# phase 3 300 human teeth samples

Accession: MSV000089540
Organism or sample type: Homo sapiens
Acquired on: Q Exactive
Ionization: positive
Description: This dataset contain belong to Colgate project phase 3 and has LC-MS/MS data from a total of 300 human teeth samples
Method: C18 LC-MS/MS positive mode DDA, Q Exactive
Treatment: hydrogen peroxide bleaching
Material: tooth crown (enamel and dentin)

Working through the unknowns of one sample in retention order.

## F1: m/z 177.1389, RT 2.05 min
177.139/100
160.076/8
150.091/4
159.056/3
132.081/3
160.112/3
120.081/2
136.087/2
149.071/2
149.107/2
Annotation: Likely formula C11H16N2 ([M+H]+, ion C11H17N2+).

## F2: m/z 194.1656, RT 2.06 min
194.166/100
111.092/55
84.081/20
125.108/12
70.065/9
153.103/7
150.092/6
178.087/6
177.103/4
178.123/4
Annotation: Best ion formula, uncertain: C11H20N3+. (p = 0.75).
Assigned peaks: m/z 194.166 precursor; m/z 125.108 C7H13N2+; m/z 111.092 C6H11N2+; m/z 84.081 C5H10N+; m/z 70.065 C4H8N+

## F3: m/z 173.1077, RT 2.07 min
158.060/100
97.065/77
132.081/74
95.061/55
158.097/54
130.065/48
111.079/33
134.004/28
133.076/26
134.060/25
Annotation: Best ion formula, uncertain: C11H13N2+. This scan alone may not settle the call. Much of the strong signal is not assigned to this ion.

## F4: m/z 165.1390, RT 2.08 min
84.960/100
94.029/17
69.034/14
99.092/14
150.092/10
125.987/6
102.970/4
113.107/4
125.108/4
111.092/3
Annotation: Best ion formula, uncertain: C10H17N2+. This scan alone may not settle the call. Much of the strong signal is not assigned to this ion.

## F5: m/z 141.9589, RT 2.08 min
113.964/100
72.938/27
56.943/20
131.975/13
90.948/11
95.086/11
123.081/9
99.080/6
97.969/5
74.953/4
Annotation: Reads as iron adduct ion (FeC3H4NO2+). (p = 0.97)

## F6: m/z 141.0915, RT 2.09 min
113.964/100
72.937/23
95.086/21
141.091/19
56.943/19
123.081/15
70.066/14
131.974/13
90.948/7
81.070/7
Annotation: Neutral losses: H2O to 123.081, CH2O2 to 95.086. Low-mass fragments fit 123.081 C8H11O+, 95.086 C7H11+, 81.070 C6H9+, 70.066 C4H8N+.

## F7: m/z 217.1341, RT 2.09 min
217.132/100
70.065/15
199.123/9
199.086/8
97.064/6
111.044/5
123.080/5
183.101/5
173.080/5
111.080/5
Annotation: Neutral losses: H2O to 199.123. Low-mass fragments fit 123.080 C8H11O+, 111.080 C7H11O+, 70.065 C4H8N+.

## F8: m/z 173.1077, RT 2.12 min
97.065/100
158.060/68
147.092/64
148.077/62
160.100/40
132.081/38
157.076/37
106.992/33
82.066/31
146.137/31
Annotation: Best ion formula, uncertain: C11H13N2+. This scan alone may not settle the call. Much of the strong signal is not assigned to this ion.

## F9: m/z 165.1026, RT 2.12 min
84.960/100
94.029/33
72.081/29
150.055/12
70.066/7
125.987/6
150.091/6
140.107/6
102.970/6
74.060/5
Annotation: Best ion formula, uncertain: C9H13N2O+. Much of the strong signal is not assigned to this ion.

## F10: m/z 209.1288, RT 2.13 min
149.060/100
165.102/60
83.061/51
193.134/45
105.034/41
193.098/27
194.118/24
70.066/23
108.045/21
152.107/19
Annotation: Composition C11H17N2O2+; not identified further. This scan alone may not settle the call. (p = 0.95).
Assigned peaks: m/z 193.098 C10H13N2O2+; m/z 165.102 C9H13N2O+; m/z 152.107 C9H14NO+; m/z 149.060 C9H9O2+; m/z 108.045 C6H6NO+; m/z 105.034 C7H5O+; m/z 83.061 C4H7N2+; m/z 70.066 C4H8N+

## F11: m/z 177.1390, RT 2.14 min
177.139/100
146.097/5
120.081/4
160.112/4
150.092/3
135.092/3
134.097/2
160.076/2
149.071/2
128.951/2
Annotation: Likely formula C11H16N2 ([M+H]+, ion C11H17N2+). (p = 0.77).
Assigned peaks: m/z 177.139 precursor; m/z 160.112 C11H14N+; m/z 146.097 C10H12N+; m/z 135.092 C8H11N2+; m/z 134.097 C9H12N+; m/z 120.081 C8H10N+

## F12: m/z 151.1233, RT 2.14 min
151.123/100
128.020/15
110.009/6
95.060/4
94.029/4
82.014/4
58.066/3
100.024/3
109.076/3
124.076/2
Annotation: Composition C9H15N2+; not identified further. This scan alone may not settle the call.

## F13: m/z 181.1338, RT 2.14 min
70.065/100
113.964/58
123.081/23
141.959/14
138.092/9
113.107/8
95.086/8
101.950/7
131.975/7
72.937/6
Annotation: Best ion formula, uncertain: C10H17N2O+. (p = 0.75).
Assigned peaks: m/z 138.092 C8H12NO+; m/z 123.081 C8H11O+; m/z 113.107 C6H13N2+; m/z 95.086 C7H11+; m/z 70.065 C4H8N+

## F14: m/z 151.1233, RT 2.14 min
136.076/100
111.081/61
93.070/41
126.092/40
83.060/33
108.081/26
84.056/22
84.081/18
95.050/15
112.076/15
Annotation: Composition C9H15N2+; not identified further. This scan alone may not settle the call. Much of the strong signal is not assigned to this ion.

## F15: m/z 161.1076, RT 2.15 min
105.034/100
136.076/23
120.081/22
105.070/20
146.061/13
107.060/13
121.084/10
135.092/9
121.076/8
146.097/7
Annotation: Best ion formula, uncertain: C10H13N2+. Much of the strong signal is not assigned to this ion.

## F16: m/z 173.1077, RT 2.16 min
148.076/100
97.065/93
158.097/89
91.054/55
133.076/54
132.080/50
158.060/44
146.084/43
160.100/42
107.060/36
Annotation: Best ion formula, uncertain: C11H13N2+.

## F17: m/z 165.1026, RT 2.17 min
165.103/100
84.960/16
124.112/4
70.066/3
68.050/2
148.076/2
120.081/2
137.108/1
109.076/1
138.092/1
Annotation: Best ion formula, uncertain: C9H13N2O+.

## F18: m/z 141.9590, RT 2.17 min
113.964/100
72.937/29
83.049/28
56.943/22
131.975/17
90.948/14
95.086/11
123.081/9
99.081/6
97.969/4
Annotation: Reads as iron adduct ion (FeC3H4NO2+). (p = 0.97)

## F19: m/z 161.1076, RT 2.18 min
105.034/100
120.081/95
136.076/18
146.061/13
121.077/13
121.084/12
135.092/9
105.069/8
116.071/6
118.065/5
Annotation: Best ion formula, uncertain: C10H13N2+. Much of the strong signal is not assigned to this ion.

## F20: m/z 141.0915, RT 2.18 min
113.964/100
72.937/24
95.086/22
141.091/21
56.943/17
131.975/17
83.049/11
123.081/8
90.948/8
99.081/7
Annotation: Likely formula C8H12O2 ([M+H]+, ion C8H13O2+). Much of the strong signal is not assigned to this ion.

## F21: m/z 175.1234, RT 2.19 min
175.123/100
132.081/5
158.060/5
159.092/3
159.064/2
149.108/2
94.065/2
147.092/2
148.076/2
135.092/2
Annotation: Likely formula C11H14N2 ([M+H]+, ion C11H15N2+). (p = 0.84).
Assigned peaks: m/z 175.123 precursor; m/z 159.092 C10H11N2+; m/z 149.108 C9H13N2+; m/z 147.092 C9H11N2+; m/z 135.092 C8H11N2+; m/z 132.081 C9H10N+; m/z 94.065 C6H8N+
Candidates for C11H14N2 [M+H]+, with the chance of each: N-[3,6-dimethyl-2-(methylideneamino)phenyl]ethanimine, C=Nc1c(C)ccc(C)c1N=CC, p=0.16; N-[4,5-dimethyl-2-(methylideneamino)phenyl]ethanimine, C=Nc1cc(C)c(C)cc1N=CC, p=0.14; CC1=NC2=C(C=C=C1)CCN(C)C2, p=0.11; 5-cyclopropyl-1,2,3,4-tetrahydro-1,7-naphthyridine, c1ncc(C2CC2)c2c1NCCC2, p=0.08; other, p=0.51

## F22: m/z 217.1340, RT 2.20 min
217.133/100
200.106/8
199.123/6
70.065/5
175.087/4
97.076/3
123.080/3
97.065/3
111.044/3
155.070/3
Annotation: Likely formula C13H16N2O ([M+H]+, ion C13H17N2O+). (p = 0.75).
Assigned peaks: m/z 217.133 precursor; m/z 200.106 C13H14NO+; m/z 199.123 C13H15N2+; m/z 175.087 C10H11N2O+; m/z 123.080 C8H11O+; m/z 97.076 C5H9N2+; m/z 97.065 C6H9O+; m/z 70.065 C4H8N+

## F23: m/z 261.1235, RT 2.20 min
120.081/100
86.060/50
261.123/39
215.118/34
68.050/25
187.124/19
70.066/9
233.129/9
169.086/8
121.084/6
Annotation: Likely cyclo(-L-Phe-D-6-Hyp), O=C1C(Cc2ccccc2)N=C(O)C2(O)CCCN12 or a close isomer (C14H16N2O3, [M+H]+). (p = 0.73).
Assigned peaks: m/z 261.123 precursor; m/z 233.129 C13H17N2O2+; m/z 215.118 C13H15N2O+; m/z 187.124 C12H15N2+; m/z 169.086 C9H13O3+; m/z 120.081 C8H10N+; m/z 86.060 C4H8NO+; m/z 70.066 C4H8N+; m/z 68.050 C4H6N+
Candidates for C14H16N2O3 [M+H]+, with the chance of each: cyclo(-L-Phe-D-6-Hyp), O=C1C(Cc2ccccc2)N=C(O)C2(O)CCCN12, p=0.15; cyclo(Phe-4-Hyp), O=C1C(Cc2ccccc2)N=C(O)C2CC(O)CN12, p=0.15; 3S-hydroxylcyclo(S-Pro-S-Phe), O=C1NC(Cc2ccccc2)C(=O)N2C(O)CCC12, p=0.08; other, p=0.62

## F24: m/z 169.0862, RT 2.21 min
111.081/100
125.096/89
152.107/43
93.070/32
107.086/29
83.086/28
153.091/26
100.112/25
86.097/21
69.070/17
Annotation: Neutral losses: CO2 to 125.096, C3H2O3 to 83.086. Low-mass fragments fit 153.091 C9H13O2+, 125.096 C8H13O+, 111.081 C7H11O+, 107.086 C8H11+, 93.070 C7H9+, 83.086 C6H11+, 69.070 C5H9+.

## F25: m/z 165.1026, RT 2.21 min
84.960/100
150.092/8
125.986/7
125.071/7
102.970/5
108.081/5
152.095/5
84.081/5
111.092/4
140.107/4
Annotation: Best ion formula, uncertain: C9H13N2O+. This scan alone may not settle the call. Much of the strong signal is not assigned to this ion.

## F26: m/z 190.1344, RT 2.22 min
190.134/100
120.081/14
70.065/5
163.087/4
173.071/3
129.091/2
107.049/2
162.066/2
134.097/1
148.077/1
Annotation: Likely formula C11H15N3 ([M+H]+, ion C11H16N3+). This scan alone may not settle the call. (p = 0.72).
Assigned peaks: m/z 190.134 precursor; m/z 134.097 C9H12N+; m/z 120.081 C8H10N+; m/z 107.049 C5H5N3+•; m/z 70.065 C4H8N+

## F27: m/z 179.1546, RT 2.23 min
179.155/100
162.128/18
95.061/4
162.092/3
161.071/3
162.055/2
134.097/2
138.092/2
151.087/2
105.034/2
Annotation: Best ion formula, uncertain: C11H19N2+. (p = 0.77).
Assigned peaks: m/z 179.155 precursor; m/z 162.128 C11H16N+; m/z 134.097 C9H12N+; m/z 95.061 C5H7N2+

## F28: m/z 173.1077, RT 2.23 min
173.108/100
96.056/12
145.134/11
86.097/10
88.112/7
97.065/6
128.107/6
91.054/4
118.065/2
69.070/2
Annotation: Best ion formula, uncertain: C11H13N2+. This scan alone may not settle the call.

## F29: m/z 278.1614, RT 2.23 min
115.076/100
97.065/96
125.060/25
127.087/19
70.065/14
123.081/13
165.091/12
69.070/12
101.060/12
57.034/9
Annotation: Likely formula C12H20O6 ([M+NH4]+, ion C12H24NO6+). (p = 0.89).
Assigned peaks: m/z 165.091 C10H13O2+; m/z 125.060 C7H9O2+; m/z 123.081 C8H11O+; m/z 115.076 C6H11O2+; m/z 101.060 C5H9O2+; m/z 97.065 C6H9O+; m/z 69.070 C5H9+; m/z 57.034 C3H5O+

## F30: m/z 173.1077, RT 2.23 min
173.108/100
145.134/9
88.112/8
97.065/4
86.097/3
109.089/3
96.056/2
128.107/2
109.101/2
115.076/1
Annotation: Composition C11H13N2+; not identified further. This scan alone may not settle the call.

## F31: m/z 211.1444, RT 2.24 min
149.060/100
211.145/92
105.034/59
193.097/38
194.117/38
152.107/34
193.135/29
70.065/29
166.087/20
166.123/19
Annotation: Likely formula C11H18N2O2 ([M+H]+, ion C11H19N2O2+). (p = 0.76).
Assigned peaks: m/z 211.145 precursor; m/z 194.117 C11H16NO2+; m/z 166.123 C10H16NO+; m/z 166.087 C9H12NO2+; m/z 152.107 C9H14NO+; m/z 105.034 C7H5O+; m/z 70.065 C4H8N+

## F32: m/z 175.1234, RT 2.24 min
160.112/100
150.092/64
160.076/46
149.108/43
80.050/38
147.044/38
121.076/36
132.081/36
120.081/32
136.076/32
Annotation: Best ion formula, uncertain: C11H15N2+. This scan alone may not settle the call. (p = 0.89).
Assigned peaks: m/z 149.108 C9H13N2+; m/z 132.081 C9H10N+; m/z 121.076 C7H9N2+; m/z 120.081 C8H10N+; m/z 80.050 C5H6N+

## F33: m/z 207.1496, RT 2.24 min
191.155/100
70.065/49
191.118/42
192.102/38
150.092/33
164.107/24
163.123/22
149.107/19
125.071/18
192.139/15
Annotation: Likely formula C12H18N2O ([M+H]+, ion C12H19N2O+). This scan alone may not settle the call. (p = 0.72).
Assigned peaks: m/z 191.118 C11H15N2O+; m/z 164.107 C10H14NO+; m/z 163.123 C10H15N2+; m/z 150.092 C9H12NO+; m/z 149.107 C9H13N2+; m/z 125.071 C6H9N2O+; m/z 70.065 C4H8N+

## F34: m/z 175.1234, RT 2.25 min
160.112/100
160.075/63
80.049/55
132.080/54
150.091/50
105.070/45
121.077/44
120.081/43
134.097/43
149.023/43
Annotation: Composition C11H15N2+; not identified further. This scan alone may not settle the call. (p = 0.95).
Assigned peaks: m/z 134.097 C9H12N+; m/z 132.080 C9H10N+; m/z 121.077 C7H9N2+; m/z 120.081 C8H10N+; m/z 105.070 C8H9+; m/z 80.049 C5H6N+
